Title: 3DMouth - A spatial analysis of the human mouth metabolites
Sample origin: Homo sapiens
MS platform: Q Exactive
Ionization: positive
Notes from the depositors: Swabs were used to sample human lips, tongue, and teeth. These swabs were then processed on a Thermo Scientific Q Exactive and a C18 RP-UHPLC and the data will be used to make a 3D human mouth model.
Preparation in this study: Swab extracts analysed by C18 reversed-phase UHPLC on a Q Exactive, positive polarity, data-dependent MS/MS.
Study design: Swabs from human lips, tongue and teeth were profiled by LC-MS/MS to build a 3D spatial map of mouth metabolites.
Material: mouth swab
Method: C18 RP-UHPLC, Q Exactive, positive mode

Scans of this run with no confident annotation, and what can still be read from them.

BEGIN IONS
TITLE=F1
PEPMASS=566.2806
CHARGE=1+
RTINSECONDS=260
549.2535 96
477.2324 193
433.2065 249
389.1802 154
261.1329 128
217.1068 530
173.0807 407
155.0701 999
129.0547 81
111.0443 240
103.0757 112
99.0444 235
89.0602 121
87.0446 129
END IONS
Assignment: Candidate ion formulas, none certain: C25H44NO13+ (score 0.53, explains 97%); C29H44NO8S+ (score 0.11, explains 97%). The first would be C25H40O13 as [M+NH4]+. If C25H44NO13+: assigned ions: 549.2535 C25H41O13+, 477.2324 C22H37O11+, 433.2065 C20H33O10+, 389.1802 C18H29O9+, 261.1329 C12H21O6+, 217.1068 C10H17O5+, 129.0547 C6H9O3+, 111.0443 C6H7O2+, 103.0757 C5H11O2+, 99.0444 C5H7O2+, 89.0602 C4H9O2+, 87.0446 C4H7O2+.

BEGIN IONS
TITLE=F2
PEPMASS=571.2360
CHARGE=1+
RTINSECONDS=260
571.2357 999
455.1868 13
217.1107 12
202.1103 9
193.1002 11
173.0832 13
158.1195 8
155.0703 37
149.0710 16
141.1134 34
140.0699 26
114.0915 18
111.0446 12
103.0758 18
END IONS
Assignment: Not annotated.

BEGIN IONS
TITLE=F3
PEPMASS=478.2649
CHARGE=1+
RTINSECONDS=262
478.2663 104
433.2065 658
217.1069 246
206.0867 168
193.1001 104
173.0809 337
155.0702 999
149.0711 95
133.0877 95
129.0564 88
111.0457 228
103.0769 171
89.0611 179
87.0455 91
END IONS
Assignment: Likely formula C22H36O10 ([M+NH4]+, ion C22H40NO10+). A better scan would help confirm this.
Peaks: 478.2663: C22H40NO10+ precursor; 433.2065: C20H33O10+ loss of C2H7N; 217.1069: C10H17O5+; 193.1001: C15H13+; 133.0877: C6H13O3+; 129.0564: C6H9O3+; 111.0457: C6H7O2+; 103.0769: C5H11O2+; 89.0611: C4H9O2+; 87.0455: C4H7O2+

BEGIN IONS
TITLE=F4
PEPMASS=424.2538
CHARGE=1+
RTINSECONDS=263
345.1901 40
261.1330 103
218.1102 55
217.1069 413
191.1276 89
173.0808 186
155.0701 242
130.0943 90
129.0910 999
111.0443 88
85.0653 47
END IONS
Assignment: Likely formula C19H34O9 ([M+NH4]+, ion C19H38NO9+).
Peaks: 345.1901: C17H29O7+ loss of C2H9NO2; 261.1330: C12H21O6+; 217.1069: C10H17O5+; 191.1276: C9H19O4+; 129.0910: C7H13O2+; 111.0443: C6H7O2+; 85.0653: C5H9O+

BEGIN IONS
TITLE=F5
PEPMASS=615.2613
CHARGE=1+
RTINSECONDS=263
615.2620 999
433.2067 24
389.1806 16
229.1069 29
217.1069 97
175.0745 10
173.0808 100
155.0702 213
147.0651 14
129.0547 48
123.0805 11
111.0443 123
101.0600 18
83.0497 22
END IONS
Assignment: Likely formula C27H44O14 ([M+Na]+, ion C27H44NaO14+). This ion alone may not settle the call.
Peaks: 615.2620: C27H44NaO14+ precursor; 147.0651: C6H11O4+; 129.0547: C6H9O3+; 123.0805: C8H11O+; 111.0443: C6H7O2+; 101.0600: C5H9O2+; 83.0497: C5H7O+

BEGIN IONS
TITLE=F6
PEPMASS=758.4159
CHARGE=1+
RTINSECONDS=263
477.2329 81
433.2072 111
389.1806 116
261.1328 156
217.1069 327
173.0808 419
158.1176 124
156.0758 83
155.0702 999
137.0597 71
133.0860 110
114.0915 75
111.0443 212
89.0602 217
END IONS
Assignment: Ion formula probably C34H64NO17+.
Peaks: 477.2329: C22H37O11+; 433.2072: C20H33O10+; 261.1328: C12H21O6+; 217.1069: C10H17O5+; 158.1176: C8H16NO2+; 137.0597: C8H9O2+; 133.0860: C6H13O3+; 111.0443: C6H7O2+; 89.0602: C4H9O2+

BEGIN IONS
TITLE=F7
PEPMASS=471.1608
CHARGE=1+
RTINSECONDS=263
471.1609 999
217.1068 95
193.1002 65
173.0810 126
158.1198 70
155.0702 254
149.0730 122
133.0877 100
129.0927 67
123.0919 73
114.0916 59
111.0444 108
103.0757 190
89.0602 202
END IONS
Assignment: Ion formula probably C20H32KO10+.
Peaks: 471.1609: C20H32KO10+ precursor; 217.1068: C10H17O5+; 149.0730: C8H14K+; 133.0877: C6H13O3+; 129.0927: C7H13O2+; 111.0444: C6H7O2+; 103.0757: C5H11O2+; 89.0602: C4H9O2+
Ranked candidates for C20H32O10 [M+K]+: 44% 1,4,7,14,17,20-hexaoxacyclohexacosane-8,13,21,26-tetrone, O=C1CCCCC(=O)OCCOCCOC(=O)CCCCC(=O)OCCOCCO1; 56% none of these

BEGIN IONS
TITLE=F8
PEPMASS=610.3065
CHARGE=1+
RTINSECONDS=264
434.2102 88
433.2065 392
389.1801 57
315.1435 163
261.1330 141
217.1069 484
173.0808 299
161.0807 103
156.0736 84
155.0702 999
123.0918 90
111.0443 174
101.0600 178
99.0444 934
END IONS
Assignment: Likely formula C27H44O14 ([M+NH4]+, ion C27H48NO14+).
Peaks: 433.2065: C20H33O10+; 389.1801: C18H29O9+; 315.1435: C15H23O7+; 261.1330: C12H21O6+; 217.1069: C10H17O5+; 161.0807: C7H13O4+; 111.0443: C6H7O2+; 101.0600: C5H9O2+; 99.0444: C5H7O2+
